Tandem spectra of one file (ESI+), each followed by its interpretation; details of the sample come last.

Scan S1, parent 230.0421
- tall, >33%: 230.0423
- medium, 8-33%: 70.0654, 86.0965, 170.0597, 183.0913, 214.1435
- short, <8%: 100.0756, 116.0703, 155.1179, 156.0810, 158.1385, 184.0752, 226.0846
Tentative composition C10H9NNaO4+. Another ion of the same compound would help confirm this. RT = 1.5 min

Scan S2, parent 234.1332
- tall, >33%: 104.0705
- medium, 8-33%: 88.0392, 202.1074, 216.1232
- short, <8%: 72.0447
Tentatively Methyl pantothenate, COC(=O)CCNC(=O)C(O)C(C)(C)CO (C10H19NO5, [M+H]+). Class: Carboxylic acids and derivatives. RT = 1.6 min.
Chance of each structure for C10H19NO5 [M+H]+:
- 63% Methyl pantothenate, COC(=O)CCNC(=O)C(O)C(C)(C)CO
- 37% other
Peak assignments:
- 72.0447: C3H6NO+
- 88.0392: C3H6NO2+
- 104.0705: C4H10NO2+
- 202.1074: C9H16NO4+ (loss of CH4O)
- 216.1232: C10H18NO4+ (loss of H2O)

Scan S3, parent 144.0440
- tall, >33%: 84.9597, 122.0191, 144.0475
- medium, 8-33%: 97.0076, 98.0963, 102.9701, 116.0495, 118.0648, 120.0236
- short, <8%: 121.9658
Tentative composition C9H6NO+. A better scan would help confirm this. Much of the strong signal is not assigned to this ion. RT = 1.5 min

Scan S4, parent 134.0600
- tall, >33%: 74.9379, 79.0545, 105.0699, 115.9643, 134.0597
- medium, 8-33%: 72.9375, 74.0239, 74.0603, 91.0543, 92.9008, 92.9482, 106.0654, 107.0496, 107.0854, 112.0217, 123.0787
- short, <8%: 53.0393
Tentative composition C8H8NO+. RT = 1.5 min

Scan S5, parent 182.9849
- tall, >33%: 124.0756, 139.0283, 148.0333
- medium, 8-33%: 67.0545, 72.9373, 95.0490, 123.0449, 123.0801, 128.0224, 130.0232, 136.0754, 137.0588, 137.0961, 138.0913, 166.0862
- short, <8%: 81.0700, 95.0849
Likely inorganic or metal-containing ion. A better scan would help confirm this. RT = 1.5 min

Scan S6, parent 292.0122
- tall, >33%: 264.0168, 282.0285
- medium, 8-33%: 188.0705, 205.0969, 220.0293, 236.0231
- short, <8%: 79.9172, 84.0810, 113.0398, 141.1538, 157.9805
Mass differences fit CO to 264.0168. By mass alone: 84.0810 C5H10N+. RT = 1.5 min

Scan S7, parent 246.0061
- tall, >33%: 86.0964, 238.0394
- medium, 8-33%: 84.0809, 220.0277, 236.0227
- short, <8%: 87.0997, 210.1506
No confident match or formula. RT = 1.6 min

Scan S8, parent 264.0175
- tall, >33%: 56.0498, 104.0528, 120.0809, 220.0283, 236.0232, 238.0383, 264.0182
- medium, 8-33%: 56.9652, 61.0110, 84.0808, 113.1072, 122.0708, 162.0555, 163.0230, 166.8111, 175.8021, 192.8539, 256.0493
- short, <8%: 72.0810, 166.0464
Formula candidates: C8H10NO7S+ 0.11. Mass differences fit CO to 236.0232, CO2 to 220.0283. By mass alone: 56.0498 C3H6N+. RT = 1.6 min

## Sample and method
Organism or sample type: Mus musculus
MS platform: Q Exactive
This injection: treatment: BBS (control); method: C18 reverse phase, positive mode, Q Exactive; extract: methanol-water (1:1); strain: C57BL/6N; latitude and longitude as deposited: 42.06 N, 87.67 W; sleep: sleep deprivation; time: post stress; material: stool
Study: ONR Primary - Stool
